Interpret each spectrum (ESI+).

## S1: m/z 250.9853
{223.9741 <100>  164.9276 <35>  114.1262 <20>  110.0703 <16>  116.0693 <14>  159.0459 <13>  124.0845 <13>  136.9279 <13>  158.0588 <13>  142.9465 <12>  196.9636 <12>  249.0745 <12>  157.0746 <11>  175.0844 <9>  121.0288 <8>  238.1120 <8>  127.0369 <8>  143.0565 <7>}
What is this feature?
Neutral losses: HCN to 223.9741. Observed at 539 s. Collision energy 18.

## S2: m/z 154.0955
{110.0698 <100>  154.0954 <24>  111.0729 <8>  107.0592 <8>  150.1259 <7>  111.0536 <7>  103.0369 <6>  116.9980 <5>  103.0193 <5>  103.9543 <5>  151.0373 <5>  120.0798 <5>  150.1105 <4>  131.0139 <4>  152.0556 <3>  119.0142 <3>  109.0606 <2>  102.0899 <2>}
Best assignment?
Ranked ion formulas (unconfirmed): C7H12N3O+ (37% of fragment height). Fragments with one fitting formula: 111.0536 C5H7N2O+, 110.0698 C5H8N3+, 107.0592 C6H7N2+. Commonly read as 110.0698 (histidine immonium), though other structures fit. Observed at 545 s. Collision energy 10.

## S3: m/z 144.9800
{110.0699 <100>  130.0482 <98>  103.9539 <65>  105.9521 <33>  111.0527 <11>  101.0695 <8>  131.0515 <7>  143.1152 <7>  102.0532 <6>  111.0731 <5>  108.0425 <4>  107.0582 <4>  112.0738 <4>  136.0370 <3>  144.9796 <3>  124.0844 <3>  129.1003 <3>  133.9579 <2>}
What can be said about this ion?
No annotation. Observed at 546 s. Collision energy 9.

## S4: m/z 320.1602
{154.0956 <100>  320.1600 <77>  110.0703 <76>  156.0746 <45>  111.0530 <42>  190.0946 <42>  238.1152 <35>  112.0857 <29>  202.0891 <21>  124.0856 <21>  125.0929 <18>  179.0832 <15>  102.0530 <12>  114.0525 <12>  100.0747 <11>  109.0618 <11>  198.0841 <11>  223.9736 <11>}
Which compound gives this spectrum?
Fragments with one fitting formula: 156.0746 C6H10N3O2+, 154.0956 C7H12N3O+, 124.0856 C6H10N3+, 112.0857 C5H10N3+, 110.0703 C5H8N3+. Commonly read as 110.0703 (histidine immonium), though other structures fit. Observed at 562 s. Collision energy 23.

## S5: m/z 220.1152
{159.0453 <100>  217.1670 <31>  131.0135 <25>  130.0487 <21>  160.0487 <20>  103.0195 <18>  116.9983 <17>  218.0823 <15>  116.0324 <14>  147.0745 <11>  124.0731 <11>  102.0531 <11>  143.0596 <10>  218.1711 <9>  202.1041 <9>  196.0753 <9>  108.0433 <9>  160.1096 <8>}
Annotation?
Ion formula probably C9H18NO5+. This spectrum alone may not be enough to confirm it. Some main peaks are unassigned, so the spectrum may be mixed. Observed at 564 s. Collision energy 15.

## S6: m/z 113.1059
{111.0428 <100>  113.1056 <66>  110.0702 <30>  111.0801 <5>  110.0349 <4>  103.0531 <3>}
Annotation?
Ion formula C6H13N2+; adduct and structure open. Possibly formed in the source. Some main peaks are unassigned, so the spectrum may be mixed. Observed at 578 s. Collision energy 7.

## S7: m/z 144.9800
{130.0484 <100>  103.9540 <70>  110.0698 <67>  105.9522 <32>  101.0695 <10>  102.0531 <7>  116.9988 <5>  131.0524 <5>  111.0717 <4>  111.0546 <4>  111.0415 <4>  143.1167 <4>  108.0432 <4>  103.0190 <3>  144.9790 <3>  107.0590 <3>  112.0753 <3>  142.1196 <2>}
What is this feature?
No confident match or formula. Observed at 588 s. Collision energy 9.

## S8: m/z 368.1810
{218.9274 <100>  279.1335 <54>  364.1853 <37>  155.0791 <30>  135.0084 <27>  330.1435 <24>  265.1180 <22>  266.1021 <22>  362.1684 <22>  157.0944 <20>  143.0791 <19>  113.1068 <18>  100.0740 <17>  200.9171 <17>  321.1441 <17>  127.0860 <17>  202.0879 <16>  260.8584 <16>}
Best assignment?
Fragments with one fitting formula: 127.0860 C6H11N2O+, 113.1068 C6H13N2+. Observed at 596 s. Collision energy 27.

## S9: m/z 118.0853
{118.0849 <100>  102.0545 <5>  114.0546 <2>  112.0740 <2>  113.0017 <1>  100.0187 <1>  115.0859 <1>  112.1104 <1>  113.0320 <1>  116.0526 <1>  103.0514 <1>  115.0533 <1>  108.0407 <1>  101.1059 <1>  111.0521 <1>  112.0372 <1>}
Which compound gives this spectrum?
Ion formula probably C5H12NO2+. Observed at 600 s. Collision energy 7.

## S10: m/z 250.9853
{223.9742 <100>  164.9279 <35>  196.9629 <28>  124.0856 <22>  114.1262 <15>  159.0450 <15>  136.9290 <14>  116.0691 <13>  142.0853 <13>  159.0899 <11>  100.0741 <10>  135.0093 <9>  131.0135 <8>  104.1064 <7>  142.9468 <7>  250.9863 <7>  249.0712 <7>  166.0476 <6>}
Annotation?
Neutral losses: HCN to 223.9742. Observed at 604 s. Collision energy 18.

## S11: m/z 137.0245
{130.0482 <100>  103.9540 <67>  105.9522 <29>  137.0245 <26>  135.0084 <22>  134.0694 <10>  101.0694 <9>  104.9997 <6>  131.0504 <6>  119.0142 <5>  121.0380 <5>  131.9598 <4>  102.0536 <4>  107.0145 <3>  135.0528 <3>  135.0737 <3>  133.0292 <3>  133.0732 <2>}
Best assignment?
No annotation. Observed at 611 s. Collision energy 8.5.

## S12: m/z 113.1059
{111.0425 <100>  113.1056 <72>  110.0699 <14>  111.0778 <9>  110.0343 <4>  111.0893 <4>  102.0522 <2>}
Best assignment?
Ion formula probably C6H13N2+. Possibly formed in the source. Some main peaks are unassigned, so the spectrum may be mixed. Observed at 614 s. Collision energy 7.

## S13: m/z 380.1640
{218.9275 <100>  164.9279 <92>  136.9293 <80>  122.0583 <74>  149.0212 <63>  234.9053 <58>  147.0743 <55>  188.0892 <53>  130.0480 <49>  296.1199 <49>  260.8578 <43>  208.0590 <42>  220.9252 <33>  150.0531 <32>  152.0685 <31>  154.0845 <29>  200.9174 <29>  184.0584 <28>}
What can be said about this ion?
Fragments with one fitting formula: 147.0743 C5H11N2O3+, 130.0480 C5H8NO3+. Observed at 629 s. Collision energy 28.

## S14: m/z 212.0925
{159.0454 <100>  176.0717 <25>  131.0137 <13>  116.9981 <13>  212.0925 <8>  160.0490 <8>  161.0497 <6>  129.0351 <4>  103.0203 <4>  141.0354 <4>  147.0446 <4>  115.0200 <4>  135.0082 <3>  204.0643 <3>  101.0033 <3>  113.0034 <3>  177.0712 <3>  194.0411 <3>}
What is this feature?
Ranked ion formulas (unconfirmed): C7H18NO4S+ (48% of fragment height). Neutral losses: 2 H2O to 176.0717. Observed at 633 s. Collision energy 14.5.

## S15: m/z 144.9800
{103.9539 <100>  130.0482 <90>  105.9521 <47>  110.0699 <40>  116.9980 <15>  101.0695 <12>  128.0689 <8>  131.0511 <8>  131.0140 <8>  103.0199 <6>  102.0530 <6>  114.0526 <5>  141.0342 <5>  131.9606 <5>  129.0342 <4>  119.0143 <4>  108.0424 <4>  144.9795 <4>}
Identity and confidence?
Unknown. Observed at 638 s. Collision energy 9.

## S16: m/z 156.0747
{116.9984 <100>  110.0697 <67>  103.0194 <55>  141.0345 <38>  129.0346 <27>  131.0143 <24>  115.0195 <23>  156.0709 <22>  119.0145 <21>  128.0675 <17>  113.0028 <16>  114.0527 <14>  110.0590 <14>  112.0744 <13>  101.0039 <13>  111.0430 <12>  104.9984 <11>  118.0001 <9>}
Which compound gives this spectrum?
[M+H]+ of C6H9N3O2, probably histidine, NC(Cc1c[nH]cn1)C(=O)O. Some main peaks are unassigned, so the spectrum may be mixed. Observed at 640 s. Collision energy 10.

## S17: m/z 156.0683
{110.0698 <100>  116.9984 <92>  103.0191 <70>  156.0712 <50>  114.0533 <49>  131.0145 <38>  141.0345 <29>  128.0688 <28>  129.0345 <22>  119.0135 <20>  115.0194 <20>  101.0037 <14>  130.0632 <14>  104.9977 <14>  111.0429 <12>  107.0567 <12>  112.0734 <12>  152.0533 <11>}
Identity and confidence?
Not annotated. Observed at 648 s. Collision energy 10.

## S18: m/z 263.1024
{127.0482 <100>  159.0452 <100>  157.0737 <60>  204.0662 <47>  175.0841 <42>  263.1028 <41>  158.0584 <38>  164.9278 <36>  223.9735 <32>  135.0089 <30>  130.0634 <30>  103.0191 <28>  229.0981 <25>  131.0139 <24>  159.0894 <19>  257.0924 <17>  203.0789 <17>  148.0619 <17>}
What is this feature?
Fragments with one fitting formula: 159.0894 C10H11N2+, 130.0634 C9H8N+, 127.0482 C5H7N2O2+. Commonly read as 159.0894 (tryptophan immonium), 130.0634 (indole methylene), though other structures fit. Observed at 653 s. Collision energy 19.

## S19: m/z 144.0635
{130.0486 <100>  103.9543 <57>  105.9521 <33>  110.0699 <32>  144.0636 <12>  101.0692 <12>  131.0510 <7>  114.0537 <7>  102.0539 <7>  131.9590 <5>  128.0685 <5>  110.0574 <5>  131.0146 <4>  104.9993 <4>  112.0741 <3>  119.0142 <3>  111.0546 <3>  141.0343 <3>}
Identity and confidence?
Fragments with one fitting formula: 130.0486 C5H8NO3+, 114.0537 C5H8NO2+, 102.0539 C4H8NO2+. Observed at 656 s. Collision energy 9.

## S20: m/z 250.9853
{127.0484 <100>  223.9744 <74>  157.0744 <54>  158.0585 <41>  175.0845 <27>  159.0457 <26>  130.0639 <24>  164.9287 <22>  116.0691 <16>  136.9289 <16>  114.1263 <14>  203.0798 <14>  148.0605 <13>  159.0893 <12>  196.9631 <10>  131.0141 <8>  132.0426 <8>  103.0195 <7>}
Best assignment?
Neutral losses: HCN to 223.9744. Observed at 657 s. Collision energy 18.

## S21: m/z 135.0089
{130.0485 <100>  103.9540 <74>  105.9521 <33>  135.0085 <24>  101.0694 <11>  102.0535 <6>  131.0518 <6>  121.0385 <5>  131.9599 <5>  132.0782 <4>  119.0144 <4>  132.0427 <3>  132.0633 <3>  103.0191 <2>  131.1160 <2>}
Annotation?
No confident match or formula. Observed at 664 s. Collision energy 8.

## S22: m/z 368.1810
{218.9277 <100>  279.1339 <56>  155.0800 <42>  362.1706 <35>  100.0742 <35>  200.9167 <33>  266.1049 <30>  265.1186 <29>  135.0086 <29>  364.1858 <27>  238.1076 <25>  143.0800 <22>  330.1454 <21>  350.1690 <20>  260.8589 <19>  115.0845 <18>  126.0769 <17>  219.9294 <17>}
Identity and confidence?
Neutral losses: H2O to 350.1690. Fragments with one fitting formula: 143.0800 C6H11N2O2+. Observed at 672 s. Collision energy 27.

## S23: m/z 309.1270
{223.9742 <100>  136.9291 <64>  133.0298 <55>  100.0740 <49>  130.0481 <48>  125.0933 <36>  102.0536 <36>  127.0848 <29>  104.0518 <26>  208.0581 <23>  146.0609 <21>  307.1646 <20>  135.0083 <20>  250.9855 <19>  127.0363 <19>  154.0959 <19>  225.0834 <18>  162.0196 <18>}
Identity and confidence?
Ion formula probably C11H21N2O8+. This spectrum alone may not be enough to confirm it. Observed at 675 s. Collision energy 22.

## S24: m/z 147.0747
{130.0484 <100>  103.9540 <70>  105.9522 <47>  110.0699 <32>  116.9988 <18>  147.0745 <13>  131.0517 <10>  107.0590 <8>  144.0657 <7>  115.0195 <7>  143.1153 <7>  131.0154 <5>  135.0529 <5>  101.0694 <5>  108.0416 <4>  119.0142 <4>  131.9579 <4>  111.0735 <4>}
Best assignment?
Ion formula probably C5H11N2O3+. Another ion of the same compound would help confirm this. Observed at 678 s. Collision energy 9.3.

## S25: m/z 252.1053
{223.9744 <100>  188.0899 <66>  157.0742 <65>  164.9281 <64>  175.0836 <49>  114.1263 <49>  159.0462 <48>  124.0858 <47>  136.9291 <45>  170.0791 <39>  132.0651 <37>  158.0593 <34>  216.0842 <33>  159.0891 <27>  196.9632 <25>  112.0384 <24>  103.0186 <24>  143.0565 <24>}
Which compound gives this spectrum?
Neutral losses: 2 H2O to 216.0842, CH2O2 + H2O to 188.0899. Fragments with one fitting formula: 114.1263 C7H16N+, 112.0384 C5H6NO2+. Observed at 691 s. Collision energy 17.7.

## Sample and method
Source: Homo sapiens
Mass spectrometer: Agilent 6550 QTOF
Material: follicular fluid
Method: HILIC positive mode
Run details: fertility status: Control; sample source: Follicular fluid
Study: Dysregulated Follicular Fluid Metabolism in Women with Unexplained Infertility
